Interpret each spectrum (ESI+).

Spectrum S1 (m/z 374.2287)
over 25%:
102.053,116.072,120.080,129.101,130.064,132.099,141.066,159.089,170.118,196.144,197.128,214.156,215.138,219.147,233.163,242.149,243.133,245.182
Best ion formula, uncertain: C17H32N3O6+. A better scan would help confirm this. Retention 3.4 min.
Structure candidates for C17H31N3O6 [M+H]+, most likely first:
- Glu-Leu-Leu, CC(C)CC(NC(=O)C(CC(C)C)NC(=O)C(N)CCC(=O)O)C(=O)O 6%
- Glu-Leu-Ile, CCC(C)C(NC(=O)C(CC(C)C)NC(=O)C(N)CCC(=O)O)C(=O)O 4%
- CC(C)CC(NC(=O)C(CC(C)C)NC(=O)CCC(N)C(=O)O)C(=O)O 4%
- Glu-Ile-Leu, CCC(C)C(NC(=O)C(N)CCC(=O)O)C(=O)NC(CC(C)C)C(=O)O 4%
- something else 82%
Peaks:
- 102.053 C4H8NO2+
- 116.072 C5H10NO2+
- 120.080 C8H10N+
- 129.101 C6H13N2O+
- 130.064 C9H8N+
- 141.066 C6H9N2O2+
- 170.118 C9H16NO2+
- 196.144 C10H18N3O+
- 197.128 C10H17N2O2+
- 215.138 C10H19N2O3+
- 233.163 C14H21N2O+
- 242.149 C11H20N3O3+
- 243.133 C11H19N2O4+

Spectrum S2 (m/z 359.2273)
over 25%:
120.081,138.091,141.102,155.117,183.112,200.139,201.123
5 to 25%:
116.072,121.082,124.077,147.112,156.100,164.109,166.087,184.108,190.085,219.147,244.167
Tentatively Asn-Ile-Leu, CCC(C)C(NC(=O)C(N)CC(N)=O)C(=O)NC(CC(C)C)C(=O)O or a related isomer (C16H30N4O5, [M+H]+). Retention 3.4 min.
Peaks:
- 120.081 C8H10N+
- 124.077 C7H10NO+
- 138.091 C8H12NO+
- 141.102 C7H13N2O+
- 147.112 C6H15N2O2+
- 155.117 C8H15N2O+
- 166.087 C9H12NO2+
- 183.112 C9H15N2O2+
- 184.108 C8H14N3O2+
- 190.085 C11H12NO2+
- 200.139 C9H18N3O2+
- 201.123 C9H17N2O3+
- 219.147 C13H19N2O+

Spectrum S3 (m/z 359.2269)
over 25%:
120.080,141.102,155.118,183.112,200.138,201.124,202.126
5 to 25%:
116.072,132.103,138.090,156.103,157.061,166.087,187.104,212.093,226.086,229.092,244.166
Tentatively Asn-Ile-Leu, CCC(C)C(NC(=O)C(N)CC(N)=O)C(=O)NC(CC(C)C)C(=O)O or a related isomer (C16H30N4O5, [M+H]+). Class: Polypeptides. Retention 3.4 min.
Peaks:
- 116.072 C5H10NO2+
- 120.080 C8H10N+
- 132.103 C6H14NO2+
- 138.090 C8H12NO+
- 141.102 C7H13N2O+
- 155.118 C8H15N2O+
- 157.061 C6H9N2O3+
- 166.087 C9H12NO2+
- 183.112 C9H15N2O2+
- 200.138 C9H18N3O2+
- 229.092 C8H13N4O4+
- 244.166 C11H22N3O3+

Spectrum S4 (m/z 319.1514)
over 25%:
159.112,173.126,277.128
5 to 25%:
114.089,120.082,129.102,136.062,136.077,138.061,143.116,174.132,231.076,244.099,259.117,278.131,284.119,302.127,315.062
Best ion formula, uncertain: C14H19N6O3+. A better scan would help confirm this. Retention 2.5 min.
Peaks:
- 120.082 C8H10N+
- 129.102 C6H13N2O+
- 136.062 C5H6N5+
- 136.077 C8H10NO+
- 143.116 C7H15N2O+
- 159.112 C7H15N2O2+
- 231.076 C12H11N2O3+ (C2H8N4 lost)
- 259.117 C13H15N4O2+ (CH4N2O lost)
- 277.128 C13H17N4O3+ (CH2N2 lost)
- 302.127 C14H16N5O3+ (NH3 lost)

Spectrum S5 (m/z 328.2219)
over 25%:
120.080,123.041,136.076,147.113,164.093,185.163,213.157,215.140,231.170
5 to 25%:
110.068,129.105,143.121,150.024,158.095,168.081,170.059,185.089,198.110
C16H30N3O4+; most likely C16H29N3O4 as [M+H]+. No structure assigned. A better scan would help confirm this. Retention 3.0 min.
Structure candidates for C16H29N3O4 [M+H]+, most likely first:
- Ile-Pro-Val, CCC(C)C(N)C(=O)N1CCCC1C(=O)NC(C(=O)O)C(C)C 35%
- Leu-Pro-Val, CC(C)CC(N)C(=O)N1CCCC1C(=O)NC(C(=O)O)C(C)C 4%
- something else 61%
Peaks:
- 120.080 C8H10N+
- 136.076 C8H10NO+
- 147.113 C6H15N2O2+
- 158.095 C11H12N+
- 164.093 C6H14NO4+
- 168.081 C12H10N+
- 170.059 C11H8NO+
- 185.163 C10H21N2O+
- 198.110 C10H16NO3+
- 213.157 C11H21N2O2+
- 215.140 C10H19N2O3+
- 231.170 C11H23N2O3+ (C5H7NO lost)

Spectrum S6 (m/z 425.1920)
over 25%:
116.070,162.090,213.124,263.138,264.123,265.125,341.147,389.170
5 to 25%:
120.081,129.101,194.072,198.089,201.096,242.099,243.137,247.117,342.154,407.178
C20H29N2O8+; most likely C20H28N2O8 as [M+H]+. No structure assigned. Class: Carboxylic acids and derivatives. A better scan would help confirm this. Retention 2.9 min.
Structure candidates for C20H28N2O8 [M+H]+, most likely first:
- O=C(CNC(Cc1ccccc1)C(=O)N1CCCC1C(=O)O)C(O)C(O)C(O)CO (in silico) 17%
- O=C(O)C1CCCN1C(=O)C(Cc1ccccc1)NCC1(O)OC(CO)C(O)C1O (in silico) 4%
- something else 79%
Peaks:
- 116.070 C5H10NO2+
- 120.081 C8H10N+
- 129.101 C6H13N2O+
- 162.090 C10H12NO+
- 198.089 C13H12NO+
- 213.124 C10H17N2O3+
- 243.137 C16H19O2+
- 247.117 C11H19O6+
- 263.138 C14H19N2O3+
- 264.123 C14H18NO4+
- 341.147 C19H21N2O4+ (CH8O4 lost)
- 342.154 C16H24NO7+ (C4H5NO lost)
- 389.170 C20H25N2O6+ (2 H2O lost)
- 407.178 C20H27N2O7+ (H2O lost)

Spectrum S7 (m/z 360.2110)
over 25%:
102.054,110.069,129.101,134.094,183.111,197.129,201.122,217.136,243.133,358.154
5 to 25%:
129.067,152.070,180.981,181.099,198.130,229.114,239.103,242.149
Best ion formula, uncertain: C16H30N3O6+. A better scan would help confirm this. Retention 2.9 min.
Structure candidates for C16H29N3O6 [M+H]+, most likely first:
- Val-Glu-Ile, CCC(C)C(NC(=O)C(CCC(=O)O)NC(=O)C(N)C(C)C)C(=O)O 5%
- Val-Glu-Leu, CC(C)CC(NC(=O)C(CCC(=O)O)NC(=O)C(N)C(C)C)C(=O)O 5%
- Leu-Glu-Val, CC(C)CC(N)C(=O)NC(CCC(=O)O)C(=O)NC(C(=O)O)C(C)C 5%
- CCCC(N)C(=O)NC(CCC(=O)O)C(=O)NC(C(=O)O)C(C)CC (in silico) 4%
- something else 81%
Peaks:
- 102.054 C4H8NO2+
- 129.067 C5H9N2O2+
- 129.101 C6H13N2O+
- 134.094 C9H12N+
- 152.070 C8H10NO2+
- 181.099 C14H13+
- 183.111 C9H15N2O2+
- 197.129 C10H17N2O2+
- 201.122 C9H17N2O3+
- 242.149 C11H20N3O3+
- 243.133 C11H19N2O4+

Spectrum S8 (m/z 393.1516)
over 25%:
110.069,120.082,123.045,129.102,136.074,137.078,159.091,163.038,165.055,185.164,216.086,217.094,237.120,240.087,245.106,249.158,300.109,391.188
Best ion formula, uncertain: C16H21N6O6+. A better scan would help confirm this. Retention 3.2 min.
Structure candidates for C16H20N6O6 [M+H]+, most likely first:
- COC(=O)NC(C(=O)OC)C(O)Cc1c(C)nc2n(C)c3nc[nH]c3c(=O)n12 25%
- something else 75%
Peaks:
- 110.069 C5H8N3+
- 120.082 C8H10N+
- 123.045 C7H7O2+
- 129.102 C6H13N2O+
- 136.074 C8H10NO+
- 159.091 C10H11N2+
- 163.038 C9H7O3+
- 165.055 C9H9O3+
- 249.158 C14H21N2O2+
- 300.109 C14H14N5O3+ (C2H7NO3 lost)

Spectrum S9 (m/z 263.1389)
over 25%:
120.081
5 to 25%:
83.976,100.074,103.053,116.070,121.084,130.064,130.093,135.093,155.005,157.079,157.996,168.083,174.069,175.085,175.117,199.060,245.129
Best ion formula, uncertain: C14H19N2O3+. Class: Carboxylic acids and derivatives. Retention 2.5 min.
Peaks:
- 100.074 C5H10NO+
- 103.053 C8H7+
- 116.070 C5H10NO2+
- 120.081 C8H10N+
- 130.064 C9H8N+
- 175.085 C10H11N2O+ (C4H8O2 lost)
- 245.129 C14H17N2O2+ (H2O lost)

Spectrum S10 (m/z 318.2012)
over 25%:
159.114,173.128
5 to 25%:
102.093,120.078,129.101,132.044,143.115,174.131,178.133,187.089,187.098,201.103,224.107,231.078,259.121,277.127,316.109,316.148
C14H28N3O5+; most likely C14H27N3O5 as [M+H]+. No structure assigned. A better scan would help confirm this. Retention 2.5 min.
Structure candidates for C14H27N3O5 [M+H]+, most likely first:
- Ser-Val-Leu, CC(C)CC(NC(=O)C(NC(=O)C(N)CO)C(C)C)C(=O)O 6%
- Ser-Val-Ile, CCC(C)C(NC(=O)C(NC(=O)C(N)CO)C(C)C)C(=O)O 4%
- Val-Ser-Ile, CCC(C)C(NC(=O)C(CO)NC(=O)C(N)C(C)C)C(=O)O 4%
- something else 86%
Peaks:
- 129.101 C6H13N2O+
- 132.044 C8H6NO+
- 143.115 C7H15N2O+
- 159.114 C12H15+
- 173.128 C8H17N2O2+
- 201.103 C12H13N2O+

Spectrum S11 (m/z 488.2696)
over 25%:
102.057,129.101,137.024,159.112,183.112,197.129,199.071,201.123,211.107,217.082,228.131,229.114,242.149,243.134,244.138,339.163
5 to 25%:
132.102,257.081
C21H38N5O8+; most likely C21H37N5O8 as [M+H]+. No structure assigned. A better scan would help confirm this. Retention 3.2 min.
Peaks:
- 129.101 C6H13N2O+
- 132.102 C6H14NO2+
- 137.024 C7H5O3+
- 159.112 C7H15N2O2+
- 183.112 C9H15N2O2+
- 197.129 C10H17N2O2+
- 199.071 C8H11N2O4+
- 201.123 C9H17N2O3+
- 211.107 C10H15N2O3+
- 217.082 C8H13N2O5+
- 228.131 C5H18N5O5+
- 229.114 C5H17N4O6+
- 242.149 C11H20N3O3+
- 243.134 C11H19N2O4+
- 244.138 C9H18N5O3+
- 339.163 C15H23N4O5+

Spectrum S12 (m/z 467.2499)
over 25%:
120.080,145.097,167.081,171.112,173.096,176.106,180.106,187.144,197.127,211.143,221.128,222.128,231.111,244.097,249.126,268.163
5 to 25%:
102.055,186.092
C22H35N4O7+; most likely C22H34N4O7 as [M+H]+. No structure assigned. A better scan would help confirm this. Retention 3.4 min.
Peaks:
- 102.055 C4H8NO2+
- 120.080 C8H10N+
- 145.097 C6H13N2O2+
- 167.081 C8H11N2O2+
- 171.112 C8H15N2O2+
- 173.096 C12H13O+
- 176.106 C11H14NO+
- 186.092 C12H12NO+
- 187.144 C9H19N2O2+
- 197.127 C10H17N2O2+
- 211.143 C11H19N2O2+
- 221.128 C12H17N2O2+
- 231.111 C13H15N2O2+
- 244.097 C14H14NO3+
- 249.126 C18H17O+
- 268.163 C13H22N3O3+

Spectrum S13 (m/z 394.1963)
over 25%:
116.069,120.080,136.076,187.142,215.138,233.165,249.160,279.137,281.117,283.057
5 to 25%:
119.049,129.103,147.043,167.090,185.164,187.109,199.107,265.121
C19H28N3O6+; most likely C19H27N3O6 as [M+H]+. No structure assigned. A better scan would help confirm this. Retention 2.7 min.
Structure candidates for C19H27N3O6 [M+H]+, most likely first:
- Leu-Phe-Asp, CC(C)CC(N)C(=O)NC(Cc1ccccc1)C(=O)NC(CC(=O)O)C(=O)O 4%
- Phe-Leu-Asp, CC(C)CC(NC(=O)C(N)Cc1ccccc1)C(=O)NC(CC(=O)O)C(=O)O 3%
- Phe-Glu-Val, CC(C)C(NC(=O)C(CCC(=O)O)NC(=O)C(N)Cc1ccccc1)C(=O)O 3%
- something else 90%
Peaks:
- 116.069 C5H10NO2+
- 119.049 C8H7O+
- 120.080 C8H10N+
- 129.103 C6H13N2O+
- 136.076 C8H10NO+
- 147.043 C9H7O2+
- 167.090 C6H15O5+
- 185.164 C10H21N2O+
- 187.142 C9H19N2O2+
- 199.107 C9H15N2O3+
- 215.138 C10H19N2O3+
- 233.165 C14H21N2O+
- 249.160 C14H21N2O2+
- 265.121 C18H17O2+
- 281.117 C18H17O3+

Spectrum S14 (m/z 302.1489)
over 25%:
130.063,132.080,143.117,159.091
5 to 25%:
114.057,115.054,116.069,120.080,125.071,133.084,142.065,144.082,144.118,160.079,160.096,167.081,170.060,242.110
Likely trp-pro, NC(Cc1c[nH]c2ccccc12)C(=O)N1CCCC1C(=O)O or a close isomer (C16H19N3O3, [M+H]+). Class: Carboxylic acids and derivatives. Retention 3.2 min.
Structure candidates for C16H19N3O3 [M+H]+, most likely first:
- trp-pro, NC(Cc1c[nH]c2ccccc12)C(=O)N1CCCC1C(=O)O 78%
- something else 22%
Peaks:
- 115.054 C9H7+
- 116.069 C5H10NO2+
- 120.080 C8H10N+
- 125.071 C6H9N2O+
- 130.063 C9H8N+
- 132.080 C9H10N+
- 142.065 C10H8N+
- 143.117 C7H15N2O+
- 144.082 C10H10N+
- 159.091 C10H11N2+
- 167.081 C8H11N2O2+
- 170.060 C11H8NO+

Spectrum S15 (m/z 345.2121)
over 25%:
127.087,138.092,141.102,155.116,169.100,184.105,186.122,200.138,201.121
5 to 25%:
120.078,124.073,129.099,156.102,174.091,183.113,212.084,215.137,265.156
C15H29N4O5+; most likely C15H28N4O5 as [M+H]+. No structure assigned. A better scan would help confirm this. Retention 2.4 min.
Structure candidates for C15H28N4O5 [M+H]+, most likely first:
- Asn-Val-Leu, CC(C)CC(NC(=O)C(NC(=O)C(N)CC(N)=O)C(C)C)C(=O)O 15%
- Asn-Val-Ile, CCC(C)C(NC(=O)C(NC(=O)C(N)CC(N)=O)C(C)C)C(=O)O 4%
- something else 81%
Peaks:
- 127.087 C6H11N2O+
- 138.092 C8H12NO+
- 141.102 C7H13N2O+
- 155.116 C8H15N2O+
- 156.102 C8H14NO2+
- 169.100 C13H13+
- 174.091 C11H12NO+
- 183.113 C9H15N2O2+
- 184.105 C8H14N3O2+
- 186.122 C8H16N3O2+
- 200.138 C9H18N3O2+
- 201.121 C9H17N2O3+
- 215.137 C10H19N2O3+
- 265.156 C14H21N2O3+ (CH8N2O2 lost)

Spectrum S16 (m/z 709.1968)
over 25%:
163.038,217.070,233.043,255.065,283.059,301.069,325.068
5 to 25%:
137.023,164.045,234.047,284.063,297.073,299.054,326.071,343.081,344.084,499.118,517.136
C32H37O18+; most likely C32H36O18 as [M+H]+. No structure assigned. Retention 2.6 min.
Peaks:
- 137.023 C7H5O3+
- 163.038 C9H7O3+
- 217.070 C9H13O6+
- 233.043 C12H9O5+
- 255.065 C15H11O4+
- 283.059 C16H11O5+
- 297.073 C17H13O5+
- 299.054 C16H11O6+
- 301.069 C16H13O6+
- 325.068 C18H13O6+
- 343.081 C18H15O7+
- 499.118 C25H23O11+

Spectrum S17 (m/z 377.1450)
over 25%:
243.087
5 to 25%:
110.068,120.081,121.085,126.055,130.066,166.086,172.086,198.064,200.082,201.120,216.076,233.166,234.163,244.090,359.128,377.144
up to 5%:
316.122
Likely Riboflavin, Cc1cc2nc3c(=O)[nH]c(=O)nc-3n(CC(O)C(O)C(O)CO)c2cc1C (C17H20N4O6, [M+H]+). Class: Pteridines and derivatives. Retention 3.2 min.
Structure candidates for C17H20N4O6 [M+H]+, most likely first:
- Riboflavin, Cc1cc2nc3c(=O)[nH]c(=O)nc-3n(CC(O)C(O)C(O)CO)c2cc1C 77%
- Cc1cc2nc(-c3nnco3)c(=O)n(CC(O)C(O)C(O)CO)c2cc1C 6%
- Cc1cc2nc3[nH]c(=O)n(CC(O)C(O)C(O)CO)c(=O)c3nc2cc1C 5%
- something else 12%
Peaks:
- 120.081 C8H10N+
- 121.085 C5H13O3+
- 126.055 C6H8NO2+
- 130.066 C9H8N+
- 166.086 C9H12NO2+
- 172.086 C10H10N3+
- 198.064 C11H8N3O+
- 216.076 C11H10N3O2+
- 233.166 C14H21N2O+
- 377.144 precursor

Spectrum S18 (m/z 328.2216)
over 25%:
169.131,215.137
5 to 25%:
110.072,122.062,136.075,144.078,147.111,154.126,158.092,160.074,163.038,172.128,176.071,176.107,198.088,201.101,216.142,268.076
Best ion formula, uncertain: C16H30N3O4+. A better scan would help confirm this. Retention 2.9 min.
Structure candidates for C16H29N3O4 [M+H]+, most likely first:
- Ile-Pro-Val, CCC(C)C(N)C(=O)N1CCCC1C(=O)NC(C(=O)O)C(C)C 35%
- Leu-Pro-Val, CC(C)CC(N)C(=O)N1CCCC1C(=O)NC(C(=O)O)C(C)C 4%
- something else 61%
Peaks:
- 110.072 C5H8N3+
- 136.075 C8H10NO+
- 147.111 C6H15N2O2+
- 158.092 C6H12N3O2+
- 160.074 C10H10NO+
- 163.038 C9H7O3+
- 169.131 C9H17N2O+
- 176.071 C10H10NO2+
- 176.107 C11H14NO+
- 215.137 C10H19N2O3+

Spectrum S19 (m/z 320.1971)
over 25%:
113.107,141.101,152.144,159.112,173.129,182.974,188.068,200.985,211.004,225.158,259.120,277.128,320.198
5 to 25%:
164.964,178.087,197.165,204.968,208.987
Small ions: 152.144 C10H18N+, 113.107 C6H13N2+. Candidate ion formulas, none certain: C17H26N3O3+ (score 0.31, explains 63%). Retention 2.3 min.

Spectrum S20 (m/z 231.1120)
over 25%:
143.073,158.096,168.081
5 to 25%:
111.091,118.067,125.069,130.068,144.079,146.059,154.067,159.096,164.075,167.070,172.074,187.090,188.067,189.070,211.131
Tentatively Tetrahydroharman-3-carboxylic acid, CC1NC(C(=O)O)Cc2c1[nH]c1ccccc21 (C13H14N2O2, [M+H]+). Class: Harmala alkaloids. Retention 2.3 min.
Structure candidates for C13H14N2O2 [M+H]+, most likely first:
- Tetrahydroharman-3-carboxylic acid, CC1NC(C(=O)O)Cc2c1[nH]c1ccccc21 69%
- CC1c2c([nH]c3ccccc23)CNC1C(=O)O 4%
- something else 27%
Peaks:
- 111.091 C6H11N2+
- 125.069 C6H9N2O+
- 146.059 C9H8NO+ (C4H7NO lost)
- 158.096 C11H12N+ (C2H3NO2 lost)
- 168.081 C12H10N+ (CH5NO2 lost)
- 172.074 C11H10NO+ (C2H5NO lost)

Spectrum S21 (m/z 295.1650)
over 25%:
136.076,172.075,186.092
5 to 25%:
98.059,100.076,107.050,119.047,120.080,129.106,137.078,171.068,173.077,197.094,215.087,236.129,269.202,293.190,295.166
The ion is C15H23N2O4+. A better scan would help confirm this. Some main peaks are unassigned, so the spectrum may be mixed. Retention 2.5 min.

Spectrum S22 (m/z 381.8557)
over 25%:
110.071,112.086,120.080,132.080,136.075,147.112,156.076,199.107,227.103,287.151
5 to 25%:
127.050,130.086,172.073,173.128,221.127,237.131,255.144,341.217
No annotation. Retention 2.8 min.

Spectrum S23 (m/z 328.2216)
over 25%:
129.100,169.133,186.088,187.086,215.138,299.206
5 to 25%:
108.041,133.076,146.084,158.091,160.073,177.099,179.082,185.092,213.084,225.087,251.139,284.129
C16H30N3O4+; most likely C16H29N3O4 as [M+H]+. No structure assigned. A better scan would help confirm this. Retention 2.9 min.
Structure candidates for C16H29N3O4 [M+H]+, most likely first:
- Ile-Pro-Val, CCC(C)C(N)C(=O)N1CCCC1C(=O)NC(C(=O)O)C(C)C 25%
- Leu-Pro-Val, CC(C)CC(N)C(=O)N1CCCC1C(=O)NC(C(=O)O)C(C)C 5%
- Diprotin B, CC(C)CC(NC(=O)C1CCCN1C(=O)C(N)C(C)C)C(=O)O 4%
- something else 66%
Peaks:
- 129.100 C6H13N2O+
- 133.076 C8H9N2+
- 158.091 C6H12N3O2+
- 169.133 C9H17N2O+
- 179.082 C9H11N2O2+
- 185.092 C8H13N2O3+
- 213.084 C9H13N2O4+
- 215.138 C10H19N2O3+
- 251.139 C13H19N2O3+ (C3H11NO lost)

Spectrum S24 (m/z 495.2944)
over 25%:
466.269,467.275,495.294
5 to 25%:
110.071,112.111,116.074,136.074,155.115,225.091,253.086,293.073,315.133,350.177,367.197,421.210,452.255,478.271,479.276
C28H39N4O4+; most likely C28H38N4O4 as [M+H]+. No structure assigned. A better scan would help confirm this. Retention 3.1 min.
Structure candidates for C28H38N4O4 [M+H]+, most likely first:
- O=C1CC2NCCCNCCCCN(CCCN1)C(=O)CCc1ccc(O)c(c1)Oc1ccc2cc1 (in silico) 11%
- O=C1CC2NCCCNCCCCN(CCCN1)C(=O)C(Cc1ccc(O)cc1)c1cc2ccc1O (in silico) 3%
- something else 86%
Peaks:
- 110.071 C5H8N3+
- 112.111 C7H14N+
- 136.074 C8H10NO+
- 225.091 C15H13O2+
- 253.086 C16H13O3+
- 315.133 C17H19N2O4+
- 367.197 C22H27N2O3+
- 421.210 C25H29N2O4+ (C3H10N2 lost)
- 452.255 C26H34N3O4+ (C2H5N lost)
- 466.269 C27H36N3O4+ (CH3N lost)
- 478.271 C28H36N3O4+ (NH3 lost)
- 495.294 precursor

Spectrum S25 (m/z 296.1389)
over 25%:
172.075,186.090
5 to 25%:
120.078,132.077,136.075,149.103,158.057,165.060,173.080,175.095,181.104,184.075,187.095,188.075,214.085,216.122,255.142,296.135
C17H18N3O2+; most likely C17H17N3O2 as [M+H]+. No structure assigned. Retention 2.6 min.
Structure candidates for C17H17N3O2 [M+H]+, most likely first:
- Cc1nccn1CC1CCc2[nH]c3cc(O)ccc3c2C1=O 17%
- Cc1nccn1CC1CCc2[nH]c3c(O)cccc3c2C1=O (in silico) 12%
- Cc1nccn1CC1CCc2[nH]c3ccc(O)cc3c2C1=O 6%
- something else 65%
Peaks:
- 120.078 C3H10N3O2+
- 132.077 C4H10N3O2+
- 136.075 C8H10NO+
- 172.075 C11H10NO+
- 184.075 C12H10NO+
- 186.090 C12H12NO+
- 214.085 C13H12NO2+ (C4H6N2 lost)
- 296.135 precursor

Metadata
The study covers: Homo sapiens, Rattus norvegicus
Mass spectrometer: maXis
Preparation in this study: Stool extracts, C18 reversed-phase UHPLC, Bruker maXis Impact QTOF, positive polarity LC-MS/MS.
Material: stool
Method: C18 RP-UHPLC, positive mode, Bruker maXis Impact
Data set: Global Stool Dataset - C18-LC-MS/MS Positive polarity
Tags: Stool
Repository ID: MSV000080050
